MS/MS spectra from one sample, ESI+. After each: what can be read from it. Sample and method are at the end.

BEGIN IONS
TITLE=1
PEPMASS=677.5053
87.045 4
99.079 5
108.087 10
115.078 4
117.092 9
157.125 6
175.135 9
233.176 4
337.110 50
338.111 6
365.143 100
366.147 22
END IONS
Best ion formula, uncertain: C37H70N2NaO7+. This scan alone may not settle the call. Elutes at 540 s.

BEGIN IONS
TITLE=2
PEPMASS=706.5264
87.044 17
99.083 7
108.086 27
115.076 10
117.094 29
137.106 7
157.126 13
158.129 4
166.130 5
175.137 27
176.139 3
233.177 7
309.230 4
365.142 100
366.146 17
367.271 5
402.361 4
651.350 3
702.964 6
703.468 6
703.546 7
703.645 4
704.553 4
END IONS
Best ion formula, uncertain: C41H73NO6P+. This ion alone may not settle the call. Elutes at 550 s.

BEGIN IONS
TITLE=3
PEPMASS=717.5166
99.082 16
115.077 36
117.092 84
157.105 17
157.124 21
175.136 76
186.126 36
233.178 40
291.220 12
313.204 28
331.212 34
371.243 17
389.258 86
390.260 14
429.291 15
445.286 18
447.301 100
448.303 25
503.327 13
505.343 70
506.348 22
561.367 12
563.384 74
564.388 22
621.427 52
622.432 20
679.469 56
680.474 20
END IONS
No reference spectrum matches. No confident formula. By mass alone: 115.077 C6H11O2+. Elutes at 553 s.

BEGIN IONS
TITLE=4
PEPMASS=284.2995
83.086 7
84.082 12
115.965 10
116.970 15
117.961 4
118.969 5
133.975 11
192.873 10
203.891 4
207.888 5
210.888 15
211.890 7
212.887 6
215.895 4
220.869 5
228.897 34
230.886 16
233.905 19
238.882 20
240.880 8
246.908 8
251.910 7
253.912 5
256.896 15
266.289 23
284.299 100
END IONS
Reads as inorganic or metal-containing ion. This scan alone may not settle the call. Elutes at 559 s.

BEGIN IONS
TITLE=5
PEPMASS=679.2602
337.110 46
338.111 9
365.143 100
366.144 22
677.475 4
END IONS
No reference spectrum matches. Ranked ion formulas (unconfirmed): C33H43O15+ (score 0.30, explains 81%). Elutes at 560 s.

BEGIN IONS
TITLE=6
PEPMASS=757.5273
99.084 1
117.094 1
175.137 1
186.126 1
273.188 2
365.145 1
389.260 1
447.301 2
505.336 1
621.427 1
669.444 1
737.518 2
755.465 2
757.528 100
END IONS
Best ion formula, uncertain: C42H75N2NaO6P+. This ion alone may not settle the call. Elutes at 560 s.
Peak formulas, by exact mass: 273.188: C18H25O2+; 669.444: C37H63N2NaO5P+ (loss of C5H12O); 757.528: precursor

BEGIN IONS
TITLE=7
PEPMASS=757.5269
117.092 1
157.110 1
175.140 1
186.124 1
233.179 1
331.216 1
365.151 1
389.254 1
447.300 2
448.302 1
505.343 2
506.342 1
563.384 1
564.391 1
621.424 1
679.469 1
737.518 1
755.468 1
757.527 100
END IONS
Best ion formula, uncertain: C42H75N2NaO6P+. This ion alone may not settle the call. Elutes at 562 s.
Peak formulas, by exact mass: 117.092: C6H13O2+; 186.124: C11H17NNa+; 757.527: precursor

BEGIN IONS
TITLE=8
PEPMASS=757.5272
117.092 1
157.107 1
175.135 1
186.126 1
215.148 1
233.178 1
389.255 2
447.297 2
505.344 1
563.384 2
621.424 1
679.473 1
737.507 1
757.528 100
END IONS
Best ion formula, uncertain: C42H75N2NaO6P+. This ion alone may not settle the call. Elutes at 565 s.
Peak formulas, by exact mass: 117.092: C6H13O2+; 186.126: C11H17NNa+; 757.528: precursor

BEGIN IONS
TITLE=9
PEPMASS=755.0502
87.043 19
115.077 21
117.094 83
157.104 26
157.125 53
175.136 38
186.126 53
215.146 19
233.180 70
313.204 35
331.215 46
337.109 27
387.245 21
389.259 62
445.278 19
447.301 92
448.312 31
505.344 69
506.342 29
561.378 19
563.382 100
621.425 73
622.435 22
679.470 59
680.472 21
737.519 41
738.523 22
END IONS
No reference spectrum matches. No confident formula. By mass alone: 115.077 C6H11O2+, 87.043 C4H7O2+. Elutes at 565 s.

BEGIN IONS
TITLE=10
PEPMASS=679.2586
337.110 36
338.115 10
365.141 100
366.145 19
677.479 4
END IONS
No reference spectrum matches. Ranked ion formulas (unconfirmed): C33H43O15+ (score 0.34, explains 81%). Elutes at 568 s.

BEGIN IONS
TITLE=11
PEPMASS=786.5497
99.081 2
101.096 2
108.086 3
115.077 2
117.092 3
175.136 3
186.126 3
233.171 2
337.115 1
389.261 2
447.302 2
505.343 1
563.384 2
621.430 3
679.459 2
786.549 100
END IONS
Tentatively the lipid PC O-36:6 (C44H78NO7P, [M+Na]+). This ion alone may not settle the call. Elutes at 571 s.
Peak formulas, by exact mass: 99.081: C6H11O+; 101.096: C6H13O+; 115.077: C6H11O2+; 117.092: C6H13O2+; 786.549: precursor

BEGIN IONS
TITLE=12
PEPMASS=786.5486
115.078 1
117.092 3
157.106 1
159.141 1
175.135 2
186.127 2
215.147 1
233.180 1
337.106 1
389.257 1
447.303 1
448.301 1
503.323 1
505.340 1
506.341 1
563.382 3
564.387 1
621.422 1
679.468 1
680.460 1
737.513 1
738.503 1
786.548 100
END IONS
Tentatively the lipid PC O-36:6 (C44H78NO7P, [M+Na]+). This ion alone may not settle the call. Elutes at 573 s.
Peak formulas, by exact mass: 117.092: C6H13O2+; 175.135: C9H19O3+; 786.548: precursor

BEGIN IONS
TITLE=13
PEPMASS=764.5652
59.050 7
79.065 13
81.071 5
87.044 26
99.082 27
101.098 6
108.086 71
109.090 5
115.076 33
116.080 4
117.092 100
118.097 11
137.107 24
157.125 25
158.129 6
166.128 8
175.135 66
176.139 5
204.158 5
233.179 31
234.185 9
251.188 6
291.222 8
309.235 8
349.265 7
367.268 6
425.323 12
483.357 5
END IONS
Tentatively the lipid PC O-36:6 (C44H78NO7P, [M+H]+). This scan alone may not settle the call. Elutes at 574 s.
Peak formulas, by exact mass: 59.050: C3H7O+; 81.071: C6H9+; 87.044: C4H7O2+; 99.082: C6H11O+; 101.098: C6H13O+; 115.076: C6H11O2+; 117.092: C6H13O2+; 204.158: C10H22NO3+

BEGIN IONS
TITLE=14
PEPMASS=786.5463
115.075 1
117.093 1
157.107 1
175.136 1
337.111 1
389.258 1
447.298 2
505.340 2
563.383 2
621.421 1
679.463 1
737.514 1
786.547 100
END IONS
Likely the lipid PC O-36:6 (C44H78NO7P, [M+Na]+). This ion alone may not settle the call. Elutes at 578 s.
Peak formulas, by exact mass: 115.075: C6H11O2+; 117.093: C6H13O2+; 621.421: C34H63NaO6P+ (loss of C10H15NO); 786.547: precursor

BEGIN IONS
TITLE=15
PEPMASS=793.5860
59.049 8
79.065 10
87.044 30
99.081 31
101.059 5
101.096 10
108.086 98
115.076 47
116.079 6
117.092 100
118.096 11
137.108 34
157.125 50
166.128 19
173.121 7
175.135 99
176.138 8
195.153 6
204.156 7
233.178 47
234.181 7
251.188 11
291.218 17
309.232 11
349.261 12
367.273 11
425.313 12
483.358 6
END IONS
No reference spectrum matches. No confident formula. By mass alone: 87.044 C4H7O2+, 59.049 C3H7O+. Elutes at 587 s.

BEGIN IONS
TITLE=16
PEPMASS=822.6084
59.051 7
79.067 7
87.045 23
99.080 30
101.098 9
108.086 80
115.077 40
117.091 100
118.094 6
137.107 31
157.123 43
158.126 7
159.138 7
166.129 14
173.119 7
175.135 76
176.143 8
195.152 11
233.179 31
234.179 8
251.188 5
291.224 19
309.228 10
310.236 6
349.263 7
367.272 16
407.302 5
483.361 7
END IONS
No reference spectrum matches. No confident formula. By mass alone: 87.045 C4H7O2+, 59.051 C3H7O+. Elutes at 600 s.

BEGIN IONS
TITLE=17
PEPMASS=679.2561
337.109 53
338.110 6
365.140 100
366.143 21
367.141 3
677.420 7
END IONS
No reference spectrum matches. Ranked ion formulas (unconfirmed): C33H43O15+ (score 0.16, explains 91%); C40H39O10+ (score 0.09, explains 91%). Elutes at 605 s.

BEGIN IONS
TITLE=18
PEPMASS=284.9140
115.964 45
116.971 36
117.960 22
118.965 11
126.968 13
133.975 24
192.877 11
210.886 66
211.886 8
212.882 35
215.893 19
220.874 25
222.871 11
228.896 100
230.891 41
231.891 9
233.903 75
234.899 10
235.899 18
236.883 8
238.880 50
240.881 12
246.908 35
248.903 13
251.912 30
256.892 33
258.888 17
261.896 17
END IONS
Reads as inorganic or metal-containing ion. Elutes at 614 s.

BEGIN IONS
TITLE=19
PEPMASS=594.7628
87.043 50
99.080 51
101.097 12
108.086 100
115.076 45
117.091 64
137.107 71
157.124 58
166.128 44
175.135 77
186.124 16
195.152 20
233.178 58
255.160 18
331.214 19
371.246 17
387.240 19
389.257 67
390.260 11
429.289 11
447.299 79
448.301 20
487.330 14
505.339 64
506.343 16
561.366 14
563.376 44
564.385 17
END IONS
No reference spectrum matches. No confident formula. By mass alone: 87.043 C4H7O2+. Elutes at 626 s.

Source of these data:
Sample origin: Homo sapiens
Instrument: maXis
Preparation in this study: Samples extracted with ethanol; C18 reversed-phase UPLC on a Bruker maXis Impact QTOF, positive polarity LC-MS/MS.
Material: skin swab
Clinical group: healthy late preterm infant
Method: C18 RP-UPLC maXis Impact positive mode
Tags: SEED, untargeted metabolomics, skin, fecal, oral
